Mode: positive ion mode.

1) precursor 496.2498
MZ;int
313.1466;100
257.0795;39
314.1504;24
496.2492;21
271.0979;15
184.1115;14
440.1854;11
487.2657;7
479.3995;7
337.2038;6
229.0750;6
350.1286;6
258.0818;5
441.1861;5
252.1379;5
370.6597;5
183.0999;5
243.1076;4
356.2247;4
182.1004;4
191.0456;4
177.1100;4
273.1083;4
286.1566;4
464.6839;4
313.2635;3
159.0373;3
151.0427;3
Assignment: Neutral losses: C4H8 to 440.1854. Ion formula probably C32H34NO4+. This scan alone may not settle the call. Confidence 0.75. Observed at 573 s.

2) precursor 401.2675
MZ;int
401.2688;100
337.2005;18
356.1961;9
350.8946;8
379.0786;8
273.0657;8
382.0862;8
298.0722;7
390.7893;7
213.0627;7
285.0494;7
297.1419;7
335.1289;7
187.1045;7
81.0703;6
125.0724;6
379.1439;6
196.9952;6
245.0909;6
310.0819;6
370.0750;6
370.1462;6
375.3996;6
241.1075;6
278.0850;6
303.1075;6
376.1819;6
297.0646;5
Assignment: Ion formula probably C23H38NaO4+. Another ion of the same compound would help confirm this. Observed at 573 s.

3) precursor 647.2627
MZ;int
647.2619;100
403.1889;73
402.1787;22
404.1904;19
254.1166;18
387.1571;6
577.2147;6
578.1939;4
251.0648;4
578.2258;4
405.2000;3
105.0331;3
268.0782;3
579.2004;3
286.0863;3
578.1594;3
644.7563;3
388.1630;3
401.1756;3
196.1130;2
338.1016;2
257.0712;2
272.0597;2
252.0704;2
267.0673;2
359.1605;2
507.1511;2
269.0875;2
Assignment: Ion C38H40NaO8+, likely [M+Na]+ of C38H40O8; structure open. Class: Coumarins and derivatives. This scan alone may not settle the call. Confidence 0.91. Observed at 575 s.
Candidates for C38H40O8 [M+Na]+, with the chance of each: C=CC(C)(C)c1cc2c(OC3c4c(ccc5ccc(=O)oc45)OC(C)(C)C3O)c3c(c(C(C)(C)C=C)c2oc1=O)OC(C)(C)C=C3: 27% | none of these: 73%

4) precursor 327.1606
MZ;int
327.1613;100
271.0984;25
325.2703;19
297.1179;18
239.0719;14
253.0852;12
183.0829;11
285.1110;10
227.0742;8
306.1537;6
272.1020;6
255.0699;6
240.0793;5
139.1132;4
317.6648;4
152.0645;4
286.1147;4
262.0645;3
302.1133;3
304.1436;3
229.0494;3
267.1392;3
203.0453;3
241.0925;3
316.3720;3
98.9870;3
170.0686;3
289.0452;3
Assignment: Neutral losses: C4H8 to 271.0984, C2H4O2 to 267.1392. Ion formula C20H23O4+; adduct and structure open. This scan alone may not settle the call. Observed at 579 s.

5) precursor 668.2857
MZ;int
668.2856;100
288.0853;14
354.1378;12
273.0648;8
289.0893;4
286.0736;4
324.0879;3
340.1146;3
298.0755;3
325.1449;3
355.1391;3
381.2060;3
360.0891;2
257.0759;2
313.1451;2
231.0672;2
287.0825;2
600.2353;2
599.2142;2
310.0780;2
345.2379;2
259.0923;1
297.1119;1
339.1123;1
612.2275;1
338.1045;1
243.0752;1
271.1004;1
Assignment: Peaks explained: 381.2060 C24H29O4+, 325.1449 C20H21O4+, 324.0879 C18H14NO5+, 288.0853 C15H14NO5+. Ion C39H42NO9+, likely [M+H]+ of C39H41NO9; structure open. Class: Quinolines and derivatives. Confidence 0.88. Observed at 580 s.
Candidates for C39H41NO9 [M+H]+, with the chance of each: C=CC(C)(C)c1cc2c(O)c3c(c(C(C)(C)C=C)c2oc1=O)OC(C)(C)CC3c1c(OC)cc(O)c2c(=O)c3ccc(O)c(OC)c3[nH]c12: 18% | none of these: 82%

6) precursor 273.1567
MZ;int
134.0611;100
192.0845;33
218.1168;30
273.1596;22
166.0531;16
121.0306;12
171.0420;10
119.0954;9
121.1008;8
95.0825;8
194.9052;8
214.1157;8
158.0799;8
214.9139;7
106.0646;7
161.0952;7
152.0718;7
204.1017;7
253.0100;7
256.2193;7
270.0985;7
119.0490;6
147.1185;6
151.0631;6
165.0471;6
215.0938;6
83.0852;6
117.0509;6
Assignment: Small ions: 121.1008 C9H13+, 83.0852 C6H11+. Observed at 581 s.

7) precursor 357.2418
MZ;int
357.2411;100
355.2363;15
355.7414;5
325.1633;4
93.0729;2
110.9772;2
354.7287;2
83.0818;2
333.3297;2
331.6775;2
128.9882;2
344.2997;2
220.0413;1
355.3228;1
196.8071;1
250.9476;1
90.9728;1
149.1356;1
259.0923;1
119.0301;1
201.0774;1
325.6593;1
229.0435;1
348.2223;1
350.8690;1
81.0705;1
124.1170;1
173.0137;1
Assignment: Ion formula probably C21H34NaO3+. Another ion of the same compound would help confirm this. Observed at 582 s.

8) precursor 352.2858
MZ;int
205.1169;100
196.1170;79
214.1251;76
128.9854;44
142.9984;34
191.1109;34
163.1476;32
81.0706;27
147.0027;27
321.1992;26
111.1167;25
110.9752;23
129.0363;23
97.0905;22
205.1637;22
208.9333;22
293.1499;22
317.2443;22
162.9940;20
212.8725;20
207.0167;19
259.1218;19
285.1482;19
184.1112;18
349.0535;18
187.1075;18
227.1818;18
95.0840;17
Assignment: Fragments: 163.1476 C12H19+, 111.1167 C8H15+, 81.0706 C6H9+. Ion formula probably C21H38NO3+. Some main peaks are unassigned, so the spectrum may be mixed. Observed at 582 s.

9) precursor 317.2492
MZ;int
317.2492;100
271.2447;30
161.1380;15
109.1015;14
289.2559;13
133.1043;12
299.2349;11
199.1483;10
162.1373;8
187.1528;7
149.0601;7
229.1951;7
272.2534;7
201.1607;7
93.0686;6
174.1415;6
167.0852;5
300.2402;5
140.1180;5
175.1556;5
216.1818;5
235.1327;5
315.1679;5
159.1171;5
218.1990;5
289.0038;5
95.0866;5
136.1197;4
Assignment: Neutral losses: CO to 289.2559, CH2O2 to 271.2447. Ion formula C21H33O2+; adduct and structure open. This scan alone may not settle the call. Observed at 583 s.

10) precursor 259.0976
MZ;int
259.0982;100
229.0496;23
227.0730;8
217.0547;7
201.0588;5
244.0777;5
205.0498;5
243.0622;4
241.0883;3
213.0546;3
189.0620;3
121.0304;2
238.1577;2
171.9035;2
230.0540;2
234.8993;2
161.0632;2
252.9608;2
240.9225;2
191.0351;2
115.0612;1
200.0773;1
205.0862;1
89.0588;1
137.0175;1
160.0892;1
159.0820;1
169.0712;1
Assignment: Neutral losses: H2O to 241.0883, C2H6O to 213.0546. Ion C15H15O4+, likely [M+H]+ of C15H14O4; structure open. Observed at 585 s.

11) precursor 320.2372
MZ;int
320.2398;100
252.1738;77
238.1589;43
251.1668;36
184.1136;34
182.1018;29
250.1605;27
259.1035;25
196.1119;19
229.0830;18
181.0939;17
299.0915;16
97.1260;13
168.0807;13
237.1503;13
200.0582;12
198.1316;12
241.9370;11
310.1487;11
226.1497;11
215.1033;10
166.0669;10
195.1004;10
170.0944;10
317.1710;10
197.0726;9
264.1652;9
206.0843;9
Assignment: Neutral losses: C5H8 to 252.1738. Ion formula probably C23H30N+. Observed at 586 s.

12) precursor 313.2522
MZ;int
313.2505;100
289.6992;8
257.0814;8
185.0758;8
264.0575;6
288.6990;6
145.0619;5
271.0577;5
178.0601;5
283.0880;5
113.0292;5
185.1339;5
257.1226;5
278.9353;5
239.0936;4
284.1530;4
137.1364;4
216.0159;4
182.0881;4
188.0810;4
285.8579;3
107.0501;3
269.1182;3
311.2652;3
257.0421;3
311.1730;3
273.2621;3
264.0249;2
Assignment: Ion formula probably C20H34NaO+. Another ion of the same compound would help confirm this. Observed at 588 s.

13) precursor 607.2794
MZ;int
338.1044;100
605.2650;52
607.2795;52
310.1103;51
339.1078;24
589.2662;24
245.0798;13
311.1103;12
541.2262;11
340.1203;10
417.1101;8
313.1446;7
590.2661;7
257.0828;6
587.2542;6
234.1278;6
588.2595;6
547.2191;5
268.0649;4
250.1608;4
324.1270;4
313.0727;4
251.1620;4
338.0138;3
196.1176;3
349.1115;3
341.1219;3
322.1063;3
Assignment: Neutral losses: H2O to 589.2662. Ion formula probably C37H39N2O6+. Confidence 0.74. Observed at 588 s.

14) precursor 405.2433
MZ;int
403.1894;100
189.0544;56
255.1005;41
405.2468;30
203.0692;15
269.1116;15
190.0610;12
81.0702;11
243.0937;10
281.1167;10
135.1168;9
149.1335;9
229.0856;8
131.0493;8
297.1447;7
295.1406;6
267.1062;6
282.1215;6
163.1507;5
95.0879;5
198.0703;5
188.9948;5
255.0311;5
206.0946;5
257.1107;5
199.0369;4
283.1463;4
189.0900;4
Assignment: Small ions: 149.1335 C11H17+, 135.1168 C10H15+, 81.0702 C6H9+. Observed at 589 s.

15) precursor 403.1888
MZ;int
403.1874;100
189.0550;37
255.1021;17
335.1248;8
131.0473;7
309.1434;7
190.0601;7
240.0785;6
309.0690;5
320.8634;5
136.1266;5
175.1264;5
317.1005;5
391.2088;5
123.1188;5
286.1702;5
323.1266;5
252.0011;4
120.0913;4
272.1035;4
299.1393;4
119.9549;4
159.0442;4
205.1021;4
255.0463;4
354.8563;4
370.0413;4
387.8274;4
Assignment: Neutral losses: C5H8 to 335.1248. Tentatively Clausarin, C=CC(C)(C)c1cc2c(O)c3c(c(C(C)(C)C=C)c2oc1=O)OC(C)(C)C=C3 (C24H28O4, [M+Na]+). Another ion of the same compound would help confirm this. Confidence 0.60. Observed at 593 s.

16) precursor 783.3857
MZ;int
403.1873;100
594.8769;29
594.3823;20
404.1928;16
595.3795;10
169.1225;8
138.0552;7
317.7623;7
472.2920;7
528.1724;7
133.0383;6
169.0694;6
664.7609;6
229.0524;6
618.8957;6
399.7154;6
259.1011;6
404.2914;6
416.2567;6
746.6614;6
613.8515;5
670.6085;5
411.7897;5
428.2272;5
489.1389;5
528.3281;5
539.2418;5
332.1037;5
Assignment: Ion formula probably C48H56NaO8+. This scan alone may not settle the call. Confidence 0.81. Observed at 593 s.

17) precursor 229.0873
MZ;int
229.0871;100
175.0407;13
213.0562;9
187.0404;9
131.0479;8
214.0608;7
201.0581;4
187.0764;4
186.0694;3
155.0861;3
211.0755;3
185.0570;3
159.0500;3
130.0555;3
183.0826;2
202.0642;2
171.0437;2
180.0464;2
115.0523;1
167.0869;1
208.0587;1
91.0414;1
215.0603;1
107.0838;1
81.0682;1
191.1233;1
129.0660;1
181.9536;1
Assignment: Neutral losses: H2O to 211.0755, C2H2O to 187.0764, C3H6 to 187.0404, C2H2O3 to 155.0861. Ion formula C14H13O3+; adduct and structure open. This scan alone may not settle the call. Observed at 595 s.

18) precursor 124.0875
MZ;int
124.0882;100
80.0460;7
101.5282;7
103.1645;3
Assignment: Ion formula probably C6H10N3+. This scan alone may not settle the call. Observed at 601 s.

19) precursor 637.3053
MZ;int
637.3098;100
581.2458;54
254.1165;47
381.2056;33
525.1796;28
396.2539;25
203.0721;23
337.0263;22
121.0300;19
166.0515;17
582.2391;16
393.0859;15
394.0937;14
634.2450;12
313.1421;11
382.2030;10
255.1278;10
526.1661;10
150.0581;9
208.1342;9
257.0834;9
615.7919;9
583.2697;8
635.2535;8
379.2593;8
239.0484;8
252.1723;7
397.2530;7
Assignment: Neutral losses: 3 H2O to 583.2697, C4H8 to 581.2458. Observed at 602 s.

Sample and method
Organism or sample type: Citrus sinensis
Instrument: maXis 4G
Study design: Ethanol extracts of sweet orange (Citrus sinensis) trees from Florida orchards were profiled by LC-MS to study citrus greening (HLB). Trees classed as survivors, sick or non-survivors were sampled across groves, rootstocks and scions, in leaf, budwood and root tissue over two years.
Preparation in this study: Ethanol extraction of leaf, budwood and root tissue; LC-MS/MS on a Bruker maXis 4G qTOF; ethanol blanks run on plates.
Sample: extract: ethanol; health: Survivor; disease rating: 1; setting: orchard grove; material: Roots; strain: Hamlin scion; genotype: rootstock Swingle
Dataset: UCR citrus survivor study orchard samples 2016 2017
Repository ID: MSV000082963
